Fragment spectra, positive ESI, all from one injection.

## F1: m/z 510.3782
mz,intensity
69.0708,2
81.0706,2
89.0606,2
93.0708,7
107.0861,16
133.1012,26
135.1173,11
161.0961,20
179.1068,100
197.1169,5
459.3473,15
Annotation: C29H52NO6+; most likely C29H48O6 as [M+NH4]+. No structure assigned. Estimated probability 0.84. tR 368 s.
Peaks: 93.0708 C7H9+; 107.0861 C8H11+; 133.1012 C10H13+; 135.1173 C10H15+; 161.0961 C11H13O+; 179.1068 C11H15O2+; 197.1169 C11H17O3+

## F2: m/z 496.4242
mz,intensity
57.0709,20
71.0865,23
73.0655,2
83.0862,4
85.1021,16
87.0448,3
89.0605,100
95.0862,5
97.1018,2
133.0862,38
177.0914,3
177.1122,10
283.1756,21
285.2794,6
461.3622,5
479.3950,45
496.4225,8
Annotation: Tentatively 3,6,9,12,15,18-Hexaoxadotriacontan-1-ol, CCCCCCCCCCCCCCOCCOCCOCCOCCOCCOCCO or a related isomer (C26H54O7, [M+NH4]+). Estimated probability 0.58. tR 370 s.
Ranked candidates for C26H54O7 [M+NH4]+: 3,6,9,12,15,18-Hexaoxadotriacontan-1-ol, CCCCCCCCCCCCCCOCCOCCOCCOCCOCCOCCO (0.58); something else (0.42)
Peaks: 57.0709 C4H9+; 71.0865 C5H11+; 83.0862 C6H11+; 85.1021 C6H13+; 95.0862 C7H11+; 283.1756 C12H27O7+; 479.3950 C26H55O7+; 496.4225 precursor

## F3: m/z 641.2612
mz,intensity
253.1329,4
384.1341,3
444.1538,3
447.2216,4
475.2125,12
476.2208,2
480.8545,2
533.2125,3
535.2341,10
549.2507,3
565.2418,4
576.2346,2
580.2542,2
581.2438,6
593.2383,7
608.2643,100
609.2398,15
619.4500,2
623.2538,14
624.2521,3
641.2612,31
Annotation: Formula candidates: C32H38FN4O9+ (score 0.83, explains 91%); C35H37N4O8+ (score 0.17, explains 86%). The first would be C32H37FN4O9 as [M+H]+. Assuming C32H38FN4O9+: fragments: 623.2538 C32H36FN4O8+, 609.2398 C31H34FN4O8+, 608.2643 C32H38N3O9+, 581.2438 C30H34FN4O7+. Losses from the precursor: H2O to 623.2538, CH4O to 609.2398. tR 371 s.

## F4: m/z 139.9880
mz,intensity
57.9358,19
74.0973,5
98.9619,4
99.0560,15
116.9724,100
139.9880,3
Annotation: Likely inorganic or metal-containing ion. A better scan would help confirm this. Estimated probability 0.76. tR 376 s.

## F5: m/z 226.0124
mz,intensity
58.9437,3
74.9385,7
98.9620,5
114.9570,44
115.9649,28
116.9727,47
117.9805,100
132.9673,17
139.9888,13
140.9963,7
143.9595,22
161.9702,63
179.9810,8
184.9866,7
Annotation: Likely inorganic or metal-containing ion. Estimated probability 0.80. tR 377 s.

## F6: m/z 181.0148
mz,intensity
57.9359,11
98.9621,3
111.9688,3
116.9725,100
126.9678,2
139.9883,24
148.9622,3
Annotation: Likely inorganic or metal-containing ion. Estimated probability 0.80. tR 380 s.

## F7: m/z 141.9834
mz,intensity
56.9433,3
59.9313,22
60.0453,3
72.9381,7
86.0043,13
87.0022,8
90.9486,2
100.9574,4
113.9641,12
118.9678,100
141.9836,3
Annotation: Likely inorganic or metal-containing ion. Estimated probability 0.80. tR 380 s.

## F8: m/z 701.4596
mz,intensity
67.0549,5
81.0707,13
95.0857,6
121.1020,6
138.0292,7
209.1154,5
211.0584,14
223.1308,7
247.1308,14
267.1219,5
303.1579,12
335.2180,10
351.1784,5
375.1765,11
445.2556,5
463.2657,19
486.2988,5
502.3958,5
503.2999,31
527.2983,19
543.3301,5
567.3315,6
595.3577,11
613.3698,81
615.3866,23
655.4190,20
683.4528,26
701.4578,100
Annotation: Losses from the precursor: H2O to 683.4528, C2H6O to 655.4190. Fragments with one fitting formula: 121.1020 C9H13+, 95.0857 C7H11+, 81.0707 C6H9+, 67.0549 C5H7+. tR 382 s.

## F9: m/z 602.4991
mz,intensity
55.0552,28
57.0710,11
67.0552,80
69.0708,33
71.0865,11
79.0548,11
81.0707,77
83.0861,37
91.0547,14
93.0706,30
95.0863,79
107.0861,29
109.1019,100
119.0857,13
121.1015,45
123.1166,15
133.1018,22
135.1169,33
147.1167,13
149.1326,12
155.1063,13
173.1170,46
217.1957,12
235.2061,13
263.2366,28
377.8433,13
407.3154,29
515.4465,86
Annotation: Tentative composition C34H68NO7+. Estimated probability 0.69. tR 383 s.
Peaks: 55.0552 C4H7+; 57.0710 C4H9+; 67.0552 C5H7+; 69.0708 C5H9+; 71.0865 C5H11+; 79.0548 C6H7+; 81.0707 C6H9+; 83.0861 C6H11+; 91.0547 C7H7+; 93.0706 C7H9+; 95.0863 C7H11+; 107.0861 C8H11+; 109.1019 C8H13+; 119.0857 C9H11+; 121.1015 C9H13+; 123.1166 C9H15+; 133.1018 C10H13+; 135.1169 C10H15+; 147.1167 C11H15+; 149.1326 C11H17+; 173.1170 C9H17O3+; 217.1957 C16H25+; 235.2061 C16H27O+; 263.2366 C18H31O+

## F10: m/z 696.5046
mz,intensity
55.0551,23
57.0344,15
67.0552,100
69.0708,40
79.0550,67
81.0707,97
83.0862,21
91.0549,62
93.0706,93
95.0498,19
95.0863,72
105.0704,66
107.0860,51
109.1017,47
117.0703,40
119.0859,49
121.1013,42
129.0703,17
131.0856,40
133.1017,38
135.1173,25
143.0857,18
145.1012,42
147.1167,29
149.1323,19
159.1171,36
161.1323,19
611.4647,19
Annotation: Formula candidates: C39H70NO9+ (score 0.59, explains 100%). The first would be C39H69NO9 as [M+H]+. Assuming C39H70NO9+: assigned ions: 161.1323 C12H17+, 159.1171 C12H15+, 149.1323 C11H17+, 147.1167 C11H15+, 145.1012 C11H13+, 143.0857 C11H11+, 135.1173 C10H15+, 133.1017 C10H13+, 131.0856 C10H11+, 129.0703 C10H9+, 121.1013 C9H13+, 119.0859 C9H11+, 117.0703 C9H9+, 109.1017 C8H13+, 107.0860 C8H11+, 105.0704 C8H9+, 95.0863 C7H11+, 95.0498 C6H7O+, 93.0706 C7H9+, 91.0549 C7H7+, 83.0862 C6H11+, 81.0707 C6H9+, 79.0550 C6H7+, 69.0708 C5H9+, 67.0552 C5H7+, 57.0344 C3H5O+, 55.0551 C4H7+. tR 383 s.

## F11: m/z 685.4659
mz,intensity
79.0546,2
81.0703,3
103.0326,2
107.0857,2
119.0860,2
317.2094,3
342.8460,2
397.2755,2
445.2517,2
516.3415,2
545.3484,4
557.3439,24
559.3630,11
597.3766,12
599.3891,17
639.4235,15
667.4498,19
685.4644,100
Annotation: Fragments with one fitting formula: 119.0860 C9H11+, 107.0857 C8H11+, 81.0703 C6H9+, 79.0546 C6H7+. tR 386 s.

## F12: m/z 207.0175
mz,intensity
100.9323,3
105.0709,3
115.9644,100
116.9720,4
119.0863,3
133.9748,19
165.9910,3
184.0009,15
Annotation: Likely inorganic or metal-containing ion. Estimated probability 0.80. tR 387 s.

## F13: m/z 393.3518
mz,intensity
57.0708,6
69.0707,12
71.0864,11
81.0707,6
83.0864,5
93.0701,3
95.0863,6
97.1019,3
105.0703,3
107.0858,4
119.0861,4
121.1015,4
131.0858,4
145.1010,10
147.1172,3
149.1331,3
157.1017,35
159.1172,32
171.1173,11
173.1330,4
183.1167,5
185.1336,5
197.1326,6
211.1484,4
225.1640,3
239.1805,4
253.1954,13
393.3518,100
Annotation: Tentative composition C29H45+. A better scan would help confirm this. Estimated probability 0.85. tR 388 s.
Peaks: 57.0708 C4H9+; 69.0707 C5H9+; 71.0864 C5H11+; 81.0707 C6H9+; 83.0864 C6H11+; 93.0701 C7H9+; 95.0863 C7H11+; 97.1019 C7H13+; 105.0703 C8H9+; 107.0858 C8H11+; 119.0861 C9H11+; 121.1015 C9H13+; 131.0858 C10H11+; 145.1010 C11H13+; 147.1172 C11H15+; 149.1331 C11H17+; 157.1017 C12H13+; 159.1172 C12H15+; 171.1173 C13H15+; 173.1330 C13H17+; 183.1167 C14H15+; 185.1336 C14H17+; 197.1326 C15H17+; 211.1484 C16H19+; 225.1640 C17H21+; 239.1805 C18H23+; 253.1954 C19H25+; 393.3518 precursor

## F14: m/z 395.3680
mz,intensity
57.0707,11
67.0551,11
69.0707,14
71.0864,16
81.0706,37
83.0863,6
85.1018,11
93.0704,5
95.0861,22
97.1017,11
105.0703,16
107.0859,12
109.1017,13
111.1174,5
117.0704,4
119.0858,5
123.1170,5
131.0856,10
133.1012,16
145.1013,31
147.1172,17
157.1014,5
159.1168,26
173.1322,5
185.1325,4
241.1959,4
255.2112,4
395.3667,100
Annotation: C29H47+; most likely C29H50O2 as [M+H-2H2O]+. No structure assigned. Estimated probability 0.86. tR 391 s.
Peaks: 57.0707 C4H9+; 67.0551 C5H7+; 69.0707 C5H9+; 71.0864 C5H11+; 81.0706 C6H9+; 83.0863 C6H11+; 85.1018 C6H13+; 93.0704 C7H9+; 95.0861 C7H11+; 97.1017 C7H13+; 105.0703 C8H9+; 107.0859 C8H11+; 109.1017 C8H13+; 111.1174 C8H15+; 117.0704 C9H9+; 119.0858 C9H11+; 123.1170 C9H15+; 131.0856 C10H11+; 133.1012 C10H13+; 145.1013 C11H13+; 147.1172 C11H15+; 157.1014 C12H13+; 159.1168 C12H15+; 173.1322 C13H17+; 185.1325 C14H17+; 241.1959 C18H25+; 255.2112 C19H27+; 395.3667 precursor

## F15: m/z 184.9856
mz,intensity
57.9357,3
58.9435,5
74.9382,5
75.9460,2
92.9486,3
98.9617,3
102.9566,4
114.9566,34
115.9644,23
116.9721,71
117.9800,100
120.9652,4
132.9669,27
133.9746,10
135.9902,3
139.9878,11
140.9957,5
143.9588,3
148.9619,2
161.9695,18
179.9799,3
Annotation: Likely inorganic or metal-containing ion. Estimated probability 0.80. tR 392 s.

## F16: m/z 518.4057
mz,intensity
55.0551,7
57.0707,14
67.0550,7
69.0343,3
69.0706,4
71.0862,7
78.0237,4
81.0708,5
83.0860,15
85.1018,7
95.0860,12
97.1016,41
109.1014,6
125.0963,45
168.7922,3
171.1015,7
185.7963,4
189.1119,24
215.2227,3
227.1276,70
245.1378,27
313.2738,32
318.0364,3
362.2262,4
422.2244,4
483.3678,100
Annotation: Tentative composition C28H56NO7+. tR 392 s.
Peaks: 55.0551 C4H7+; 57.0707 C4H9+; 67.0550 C5H7+; 71.0862 C5H11+; 81.0708 C6H9+; 83.0860 C6H11+; 85.1018 C6H13+; 95.0860 C7H11+; 97.1016 C7H13+; 109.1014 C8H13+; 125.0963 C8H13O+; 171.1015 C9H15O3+; 189.1119 C9H17O4+; 227.1276 C12H19O4+; 313.2738 C19H37O3+; 483.3678 C28H51O6+

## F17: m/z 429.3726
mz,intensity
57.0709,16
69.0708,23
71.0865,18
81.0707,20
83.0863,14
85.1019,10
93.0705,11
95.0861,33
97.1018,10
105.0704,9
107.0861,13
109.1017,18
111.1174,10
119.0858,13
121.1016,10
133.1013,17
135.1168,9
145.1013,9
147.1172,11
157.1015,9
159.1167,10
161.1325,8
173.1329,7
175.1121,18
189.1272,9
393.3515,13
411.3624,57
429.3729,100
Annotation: Tentatively CCC(CCC(C)C1CCC2C3C(=O)C=C4CC(O)CCC4(C)C3CCC12C)C(C)C or a related isomer (C29H48O2, [M+H]+). Likely class: Steroids and steroid derivatives. Estimated probability 0.51. tR 393 s.
Ranked candidates for C29H48O2 [M+H]+: CCC(CCC(C)C1CCC2C3C(=O)C=C4CC(O)CCC4(C)C3CCC12C)C(C)C (0.28); Stigmastane-3,6-dione, CCC(CCC(C)C1CCC2C3CC(=O)C4CC(=O)CCC4(C)C3CCC12C)C(C)C (0.08); CCC(CCC(C)C1CCC2C3C(C=O)=C4CC(O)CCC4(C)C3CCC12C)C(C)C (0.04); CCC(CCC(C)C1CCC2C3C(=O)C(=O)C4CCCCC4(C)C3CCC12C)C(C)C (0.03); something else (0.57)
Peaks: 57.0709 C4H9+; 69.0708 C5H9+; 71.0865 C5H11+; 81.0707 C6H9+; 83.0863 C6H11+; 85.1019 C6H13+; 93.0705 C7H9+; 95.0861 C7H11+; 97.1018 C7H13+; 105.0704 C8H9+; 107.0861 C8H11+; 109.1017 C8H13+; 111.1174 C8H15+; 119.0858 C9H11+; 121.1016 C9H13+; 133.1013 C10H13+; 135.1168 C10H15+; 145.1013 C11H13+; 147.1172 C11H15+; 157.1015 C12H13+; 159.1167 C12H15+; 161.1325 C12H17+; 173.1329 C13H17+; 175.1121 C12H15O+; 189.1272 C13H17O+; 393.3515 C29H45+; 411.3624 C29H47O+; 429.3729 precursor

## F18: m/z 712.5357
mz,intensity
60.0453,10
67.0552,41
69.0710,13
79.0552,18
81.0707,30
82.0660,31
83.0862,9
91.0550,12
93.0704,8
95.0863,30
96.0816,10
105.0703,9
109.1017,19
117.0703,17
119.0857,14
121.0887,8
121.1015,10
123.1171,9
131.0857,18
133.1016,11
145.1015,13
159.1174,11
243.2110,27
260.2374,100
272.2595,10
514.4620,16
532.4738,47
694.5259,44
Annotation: Tentatively the lipid HexCer 34:3;O3 (C40H73NO9, [M+H]+). Estimated probability 0.60. tR 394 s.
Peaks: 60.0453 C2H6NO+; 67.0552 C5H7+; 69.0710 C5H9+; 79.0552 C6H7+; 81.0707 C6H9+; 82.0660 C5H8N+; 83.0862 C6H11+; 91.0550 C7H7+; 93.0704 C7H9+; 95.0863 C7H11+; 96.0816 C6H10N+; 105.0703 C8H9+; 109.1017 C8H13+; 117.0703 C9H9+; 119.0857 C9H11+; 121.1015 C9H13+; 123.1171 C9H15+; 131.0857 C10H11+; 133.1016 C10H13+; 145.1015 C11H13+; 159.1174 C12H15+; 243.2110 C18H27+; 260.2374 C18H30N+; 272.2595 C16H34NO2+; 532.4738 C34H62NO3+; 694.5259 C40H72NO8+

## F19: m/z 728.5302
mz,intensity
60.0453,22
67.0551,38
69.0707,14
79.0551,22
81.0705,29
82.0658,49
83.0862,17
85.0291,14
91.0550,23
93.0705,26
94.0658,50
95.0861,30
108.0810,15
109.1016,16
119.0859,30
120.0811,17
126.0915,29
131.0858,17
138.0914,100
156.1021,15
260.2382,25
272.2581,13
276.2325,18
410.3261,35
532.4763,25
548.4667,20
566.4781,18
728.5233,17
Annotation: Tentatively the lipid HexCer 34:3;O4 (C40H73NO10, [M+H]+). A better scan would help confirm this. Estimated probability 0.75. tR 395 s.
Peaks: 60.0453 C2H6NO+; 67.0551 C5H7+; 69.0707 C5H9+; 79.0551 C6H7+; 81.0705 C6H9+; 82.0658 C5H8N+; 83.0862 C6H11+; 85.0291 C4H5O2+; 91.0550 C7H7+; 93.0705 C7H9+; 94.0658 C6H8N+; 95.0861 C7H11+; 108.0810 C7H10N+; 109.1016 C8H13+; 119.0859 C9H11+; 120.0811 C8H10N+; 126.0915 C7H12NO+; 131.0858 C10H11+; 138.0914 C8H12NO+; 156.1021 C8H14NO2+; 260.2382 C18H30N+; 272.2581 C16H34NO2+; 276.2325 C18H30NO+; 410.3261 C24H44NO4+; 532.4763 C34H62NO3+; 566.4781 C34H64NO5+

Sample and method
Species: Nuxia coriacea
Mass spectrometer: Q Exactive
Study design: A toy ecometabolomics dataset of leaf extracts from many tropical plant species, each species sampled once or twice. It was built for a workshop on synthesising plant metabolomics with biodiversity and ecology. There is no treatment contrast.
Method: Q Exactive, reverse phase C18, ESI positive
Extract: ethyl acetate (100%)
Material: leaves
Data set: sdiv ecometabolomics toydataset
